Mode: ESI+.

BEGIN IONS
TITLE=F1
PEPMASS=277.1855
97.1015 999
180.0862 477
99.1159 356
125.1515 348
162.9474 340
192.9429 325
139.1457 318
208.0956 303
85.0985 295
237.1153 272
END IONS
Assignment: Tentative composition C14H29O3S+. Some main peaks are unassigned, so the spectrum may be mixed. Retention time: 290 s.

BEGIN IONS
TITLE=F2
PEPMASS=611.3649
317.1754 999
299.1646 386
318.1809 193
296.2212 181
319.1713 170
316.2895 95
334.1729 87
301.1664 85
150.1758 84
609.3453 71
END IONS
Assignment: Tentative composition C28H60NaO8S2+. This ion alone may not settle the call. Confidence 0.68. Retention time: 297 s.

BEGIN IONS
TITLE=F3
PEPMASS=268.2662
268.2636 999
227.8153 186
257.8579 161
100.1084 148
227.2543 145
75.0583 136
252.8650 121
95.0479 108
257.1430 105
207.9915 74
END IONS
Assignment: Tentative composition C17H34NO+. This ion alone may not settle the call. Retention time: 318 s.

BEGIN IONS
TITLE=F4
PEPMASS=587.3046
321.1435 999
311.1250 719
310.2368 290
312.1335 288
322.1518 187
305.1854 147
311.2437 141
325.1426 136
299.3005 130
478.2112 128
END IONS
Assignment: Ranked ion formulas (unconfirmed): C32H44KN4O4+, score 0.57. If right, neutral C32H44N4O4, [M+K]+. Under C32H44KN4O4+: main product ions: 322.1518 C14H25KN3O3+, 311.1250 C15H20KN4O+, 310.2368 C18H32NO3+. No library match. Retention time: 322 s.

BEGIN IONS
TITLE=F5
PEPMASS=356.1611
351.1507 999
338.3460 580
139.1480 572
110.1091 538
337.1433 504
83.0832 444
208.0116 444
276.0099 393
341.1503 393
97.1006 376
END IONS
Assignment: No formula scored well. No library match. Retention time: 334 s.

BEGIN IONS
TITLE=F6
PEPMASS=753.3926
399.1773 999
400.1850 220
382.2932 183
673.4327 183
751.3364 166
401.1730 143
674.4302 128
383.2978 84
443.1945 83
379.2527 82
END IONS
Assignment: Precursor loses SO3 to 673.4327. No formula scored well. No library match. Retention time: 357 s.

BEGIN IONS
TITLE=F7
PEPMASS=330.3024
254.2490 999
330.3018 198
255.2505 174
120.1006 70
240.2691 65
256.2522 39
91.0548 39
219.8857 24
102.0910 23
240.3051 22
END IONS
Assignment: Ranked ion formulas (unconfirmed): C19H40NO3+, score 0.40. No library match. Retention time: 380 s.

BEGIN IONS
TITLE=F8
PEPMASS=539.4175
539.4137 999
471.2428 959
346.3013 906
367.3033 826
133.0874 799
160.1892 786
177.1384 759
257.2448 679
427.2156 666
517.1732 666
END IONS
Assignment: Tentative composition C28H59O9+. This spectrum alone may not be enough to confirm it. Some main peaks are unassigned, so the spectrum may be mixed. Retention time: 408 s.

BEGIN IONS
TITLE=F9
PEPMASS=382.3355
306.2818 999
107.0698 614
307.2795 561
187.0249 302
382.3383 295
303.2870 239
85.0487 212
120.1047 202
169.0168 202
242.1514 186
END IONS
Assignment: Tentative composition C23H44NO3+. Retention time: 415 s.

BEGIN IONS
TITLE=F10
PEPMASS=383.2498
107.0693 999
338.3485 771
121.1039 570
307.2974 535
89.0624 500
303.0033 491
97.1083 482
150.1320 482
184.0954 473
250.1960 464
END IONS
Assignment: No formula scored well. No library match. Retention time: 416 s.

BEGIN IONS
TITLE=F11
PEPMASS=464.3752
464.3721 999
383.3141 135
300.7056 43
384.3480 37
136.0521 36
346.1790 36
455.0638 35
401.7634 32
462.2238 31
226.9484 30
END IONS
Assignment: Tentative composition C26H51NNaO4+. This ion alone may not settle the call. Retention time: 449 s.

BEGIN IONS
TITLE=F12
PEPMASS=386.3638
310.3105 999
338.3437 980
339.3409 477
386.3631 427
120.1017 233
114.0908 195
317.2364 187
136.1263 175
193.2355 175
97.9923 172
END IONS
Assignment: Tentative composition C23H48NO3+. A better scan would help confirm this. Some main peaks are unassigned, so the spectrum may be mixed. Retention time: 464 s.

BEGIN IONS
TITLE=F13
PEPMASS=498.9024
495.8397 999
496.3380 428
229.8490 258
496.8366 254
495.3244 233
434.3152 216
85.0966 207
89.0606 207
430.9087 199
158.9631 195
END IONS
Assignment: No formula scored well. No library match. Retention time: 493 s.

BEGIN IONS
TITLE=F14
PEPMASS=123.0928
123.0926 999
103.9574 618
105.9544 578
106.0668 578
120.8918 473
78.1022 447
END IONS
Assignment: Likely formula C7H10N2 ([M+H]+, ion C7H11N2+). Retention time: 588 s.

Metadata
Source: Homo sapiens
Acquired on: maXis
Extract: ethanol-water (1:1)
Method: C18 reverse phase, ESI positive, maXis
Material: hand skin swab
Clinical group: healthy
Project: Trace detection of skin molecules on objects Volunteers 1-11 MS/MS Data
